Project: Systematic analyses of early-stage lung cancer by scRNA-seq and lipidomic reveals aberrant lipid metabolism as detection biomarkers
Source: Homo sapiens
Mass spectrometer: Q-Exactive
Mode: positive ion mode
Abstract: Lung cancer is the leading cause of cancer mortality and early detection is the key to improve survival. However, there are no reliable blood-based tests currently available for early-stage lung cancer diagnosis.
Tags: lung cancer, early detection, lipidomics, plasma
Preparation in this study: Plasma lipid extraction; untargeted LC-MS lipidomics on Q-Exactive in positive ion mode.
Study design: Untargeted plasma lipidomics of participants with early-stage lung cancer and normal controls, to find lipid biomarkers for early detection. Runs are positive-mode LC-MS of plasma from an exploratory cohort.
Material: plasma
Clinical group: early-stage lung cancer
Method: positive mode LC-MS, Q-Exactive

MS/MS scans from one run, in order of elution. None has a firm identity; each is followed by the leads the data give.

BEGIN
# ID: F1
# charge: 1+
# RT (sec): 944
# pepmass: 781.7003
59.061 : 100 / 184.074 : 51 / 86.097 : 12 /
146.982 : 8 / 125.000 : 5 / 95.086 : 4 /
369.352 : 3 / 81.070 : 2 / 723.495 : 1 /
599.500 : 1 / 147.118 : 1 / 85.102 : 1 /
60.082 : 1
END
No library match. No confident formula. By mass alone: 86.097 C5H12N+, 59.061 C2H7N2+.

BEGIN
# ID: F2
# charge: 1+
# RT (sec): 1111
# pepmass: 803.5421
413.268 : 100 / 91.929 : 45 / 184.074 : 11 /
59.061 : 10 / 471.578 : 8 / 609.671 : 7 /
488.243 : 7 / 377.059 : 7 / 73.029 : 6 [C3H5O2+] /
95.121 : 6
END
Best ion formula, uncertain: C48H76NaO8+. Estimated probability 0.50.

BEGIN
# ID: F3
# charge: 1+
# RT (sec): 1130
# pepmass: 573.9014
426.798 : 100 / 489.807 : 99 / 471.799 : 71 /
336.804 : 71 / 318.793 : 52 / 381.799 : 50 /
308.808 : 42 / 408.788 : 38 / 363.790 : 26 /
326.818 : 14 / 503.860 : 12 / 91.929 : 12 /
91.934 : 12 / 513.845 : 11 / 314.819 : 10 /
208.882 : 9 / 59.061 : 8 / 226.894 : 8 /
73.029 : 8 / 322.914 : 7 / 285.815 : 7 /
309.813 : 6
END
Likely inorganic or metal-containing ion. Estimated probability 0.80.
